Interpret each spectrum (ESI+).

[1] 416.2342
55.054: 81 [C4H7+]
65.040: 259 [C5H5+]
78.045: 68
84.045: 64 [C4H6NO+]
92.050: 609 [C6H6N+]
93.056: 111
94.065: 67 [C6H8N+]
102.033: 60 [C7H4N+]
107.059: 76 [C6H7N2+]
119.035: 175
120.045: 331 [C7H6NO+]
130.029: 103
166.066: 99 [C12H8N+]
167.073: 1000
168.079: 212
169.087: 148
183.095: 178
184.098: 211
193.072: 64
194.084: 60
195.091: 111 [C13H11N2+]
289.097: 59 [C18H13N2O2+ loss of C8H17N]
Result: Likely formula C26H29N3O2 ([M+H]+, ion C26H30N3O2+). Eluted at 2.2 min.

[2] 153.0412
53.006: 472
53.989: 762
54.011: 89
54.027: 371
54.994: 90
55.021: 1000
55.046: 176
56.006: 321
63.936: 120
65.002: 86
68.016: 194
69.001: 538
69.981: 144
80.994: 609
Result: Best ion formula, uncertain: C5H5N4O2+. A better scan would help confirm this. Much of the strong signal is not assigned to this ion. Eluted at 0.5 min.

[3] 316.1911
57.070: 29
70.062: 30
77.038: 1000 [C6H5+]
78.042: 47
91.053: 29
103.054: 490 [C8H7+]
104.058: 81
105.033: 149 [C7H5O+]
106.065: 28
140.049: 32
155.048: 45 [C11H7O+ loss of C8H19NO2]
159.044: 62 [C10H7O2+ loss of C9H19NO]
164.064: 49
188.062: 82
189.071: 41
202.063: 28
203.081: 42
214.049: 26
216.052: 40
216.078: 28
227.071: 27
284.128: 28
Result: Best ion formula, uncertain: C19H26NO3+. This spectrum alone may not be enough to confirm it. Eluted at 1.7 min.

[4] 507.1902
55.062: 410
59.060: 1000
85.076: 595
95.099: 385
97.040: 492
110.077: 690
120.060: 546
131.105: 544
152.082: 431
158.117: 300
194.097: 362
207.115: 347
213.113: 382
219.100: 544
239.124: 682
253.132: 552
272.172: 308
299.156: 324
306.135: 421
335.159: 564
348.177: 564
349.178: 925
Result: By mass alone: 97.040 C4H5N2O+, 85.076 C4H9N2+, 59.060 C2H7N2+. No confident formula. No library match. Eluted at 2.5 min.

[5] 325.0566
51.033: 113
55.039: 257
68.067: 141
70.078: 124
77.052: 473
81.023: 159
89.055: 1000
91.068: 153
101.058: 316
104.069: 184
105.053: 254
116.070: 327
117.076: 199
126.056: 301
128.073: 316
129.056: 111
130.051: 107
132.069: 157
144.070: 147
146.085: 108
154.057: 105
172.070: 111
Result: By mass alone: 116.070 C5H10NO2+, 105.053 C4H9O3+, 104.069 C4H10NO2+. No confident formula. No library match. Eluted at 0.9 min.

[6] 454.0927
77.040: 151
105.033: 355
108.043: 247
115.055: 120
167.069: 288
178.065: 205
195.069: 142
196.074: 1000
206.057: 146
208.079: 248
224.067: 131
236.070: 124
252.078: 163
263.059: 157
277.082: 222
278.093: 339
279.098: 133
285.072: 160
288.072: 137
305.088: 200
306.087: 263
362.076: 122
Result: Candidate ion formulas, none certain: C15H24N3O9S2+, score 0.19. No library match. Eluted at 1.6 min.

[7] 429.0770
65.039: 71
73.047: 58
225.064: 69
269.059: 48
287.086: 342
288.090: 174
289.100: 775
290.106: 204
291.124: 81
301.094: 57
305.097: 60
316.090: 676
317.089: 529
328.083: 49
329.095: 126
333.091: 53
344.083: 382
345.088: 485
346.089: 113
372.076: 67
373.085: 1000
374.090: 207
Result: By mass alone: 65.039 C5H5+. Candidate ion formulas, none certain: C17H21N2O7S2+, score 0.09. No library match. Eluted at 2.7 min.

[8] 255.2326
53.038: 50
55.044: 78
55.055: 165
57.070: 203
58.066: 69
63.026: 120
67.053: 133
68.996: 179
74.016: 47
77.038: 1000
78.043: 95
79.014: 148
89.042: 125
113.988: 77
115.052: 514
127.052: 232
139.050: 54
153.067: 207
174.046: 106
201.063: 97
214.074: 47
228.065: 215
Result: By mass alone: 57.070 C4H9+, 55.055 C4H7+. No confident formula. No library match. Eluted at 2.3 min.

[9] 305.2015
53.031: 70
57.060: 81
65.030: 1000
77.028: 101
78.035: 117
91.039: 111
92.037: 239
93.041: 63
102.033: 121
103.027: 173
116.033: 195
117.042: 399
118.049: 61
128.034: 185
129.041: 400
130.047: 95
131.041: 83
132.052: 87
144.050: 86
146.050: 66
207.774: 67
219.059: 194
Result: No confident formula. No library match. Eluted at 1.9 min.

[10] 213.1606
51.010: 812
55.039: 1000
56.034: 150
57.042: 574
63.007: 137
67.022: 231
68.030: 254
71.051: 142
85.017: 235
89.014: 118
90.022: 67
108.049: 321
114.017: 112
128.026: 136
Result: Best ion formula, uncertain: C11H21N2O2+. A better scan would help confirm this. Much of the strong signal is not assigned to this ion. Eluted at 1.3 min.

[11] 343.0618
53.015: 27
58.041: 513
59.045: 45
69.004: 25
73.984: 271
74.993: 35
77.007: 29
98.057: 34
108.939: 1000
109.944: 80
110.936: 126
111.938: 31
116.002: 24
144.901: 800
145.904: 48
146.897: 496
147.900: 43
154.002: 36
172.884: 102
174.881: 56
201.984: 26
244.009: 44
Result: Reads as inorganic or metal-containing ion. Eluted at 2.2 min.

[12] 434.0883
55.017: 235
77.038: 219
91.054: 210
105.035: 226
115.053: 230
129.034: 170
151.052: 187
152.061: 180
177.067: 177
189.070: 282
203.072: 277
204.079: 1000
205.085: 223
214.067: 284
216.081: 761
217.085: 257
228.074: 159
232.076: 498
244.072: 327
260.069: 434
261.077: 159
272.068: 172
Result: By mass alone: 91.054 C7H7+, 55.017 C3H3O+. Candidate ion formulas, none certain: C20H20NO8S+, score 0.33. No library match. Eluted at 1.6 min.

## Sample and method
Species: Antarctic bacteria
MS platform: Agilent QTOF
Medium: YES
Title: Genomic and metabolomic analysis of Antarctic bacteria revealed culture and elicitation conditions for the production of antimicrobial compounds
